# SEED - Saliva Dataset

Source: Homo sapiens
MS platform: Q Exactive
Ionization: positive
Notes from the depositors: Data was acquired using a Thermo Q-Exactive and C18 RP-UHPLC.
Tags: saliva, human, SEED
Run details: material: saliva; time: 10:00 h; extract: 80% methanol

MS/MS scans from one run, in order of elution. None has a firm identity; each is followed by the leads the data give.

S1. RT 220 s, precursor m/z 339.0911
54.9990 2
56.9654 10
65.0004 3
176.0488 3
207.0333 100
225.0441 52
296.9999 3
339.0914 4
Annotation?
Likely siloxane background ion.

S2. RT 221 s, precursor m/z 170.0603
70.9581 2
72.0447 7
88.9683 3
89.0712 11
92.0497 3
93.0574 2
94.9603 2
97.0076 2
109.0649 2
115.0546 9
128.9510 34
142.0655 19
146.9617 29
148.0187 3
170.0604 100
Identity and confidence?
Composition C11H8NO+; not identified further.

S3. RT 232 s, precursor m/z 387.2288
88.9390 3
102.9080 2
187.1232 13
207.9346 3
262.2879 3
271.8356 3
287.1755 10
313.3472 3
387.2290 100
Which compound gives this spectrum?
Ion formula probably C22H31N2O4+.
Fragment ions: 387.2290 precursor; 287.1755 C17H23N2O2+; 187.1232 C12H15N2+

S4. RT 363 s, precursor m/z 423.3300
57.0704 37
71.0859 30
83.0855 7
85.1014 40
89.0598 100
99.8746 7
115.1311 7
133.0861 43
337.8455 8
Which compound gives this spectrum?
Tentatively CCCCCCCCCCOCCOCCOCCOCCOCCOCCO or a related isomer (C22H46O7, [M+H]+).
Chance of each structure for C22H46O7 [M+H]+: 59% CCCCCCCCCCOCCOCCOCCOCCOCCOCCO; 41% not listed
Fragment ions: 133.0861 C6H13O3+; 89.0598 C4H9O2+; 85.1014 C6H13+; 83.0855 C6H11+; 71.0859 C5H11+; 57.0704 C4H9+

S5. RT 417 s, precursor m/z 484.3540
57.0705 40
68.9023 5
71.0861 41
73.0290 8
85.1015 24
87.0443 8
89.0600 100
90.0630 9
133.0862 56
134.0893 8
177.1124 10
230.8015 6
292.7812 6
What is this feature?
Low-mass fragments fit 133.0862 C6H13O3+, 89.0600 C4H9O2+, 87.0443 C4H7O2+, 85.1015 C6H13+, 73.0290 C3H5O2+, 71.0861 C5H11+, 57.0705 C4H9+. Commonly read as 133.0862 (polyethylene glycol unit), 89.0600 (polyethylene glycol unit), though other structures fit.

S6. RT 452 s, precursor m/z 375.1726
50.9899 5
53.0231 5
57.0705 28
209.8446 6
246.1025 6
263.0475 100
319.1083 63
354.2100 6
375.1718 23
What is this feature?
Ion formula probably C21H28O4P+.
Chance of each structure for C21H27O4P [M+H]+: 18% CC(C)(C)c1ccc2c(c1)Cc1cc(C(C)(C)C)ccc1OP(=O)(O)O2; 3% CC(C)(C)c1cc(CP2(=O)Oc3ccccc3O2)cc(C(C)(C)C)c1O; 79% not listed
Fragment ions: 375.1718 precursor; 263.0475 C13H12O4P+; 57.0705 C4H9+

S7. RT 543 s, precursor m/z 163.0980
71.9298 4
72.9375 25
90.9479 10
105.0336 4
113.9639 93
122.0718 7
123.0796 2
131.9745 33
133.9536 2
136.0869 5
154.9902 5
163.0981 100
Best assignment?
Low-mass fragments fit 136.0869 C7H10N3+, 122.0718 C6H8N3+.

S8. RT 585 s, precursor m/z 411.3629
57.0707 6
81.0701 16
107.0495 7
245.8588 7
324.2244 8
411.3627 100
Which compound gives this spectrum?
Ion formula probably C29H47O+.
Chance of each structure for C29H46O [M+H]+: 37% Stigmasta-3,5-dien-7-one, CCC(CCC(C)C1CCC2C3C(=O)C=C4C=CCCC4(C)C3CCC12C)C(C)C; 5% 4-[4-[4-(4-pentylcyclohexyl)cyclohexyl]cyclohexyl]phenol, CCCCCC1CCC(C2CCC(C3CCC(c4ccc(O)cc4)CC3)CC2)CC1; 5% CCCCCCC1CCC(C(CC2CC=CCC2)c2ccc(OCCC)cc2)CC1; 4% CCCCCC1CCC(C2CCC3CC(c4ccc(OCC)cc4)CCC3C2)CC1; 49% not listed
Fragment ions: 411.3627 precursor; 107.0495 C7H7O+; 81.0701 C6H9+; 57.0707 C4H9+
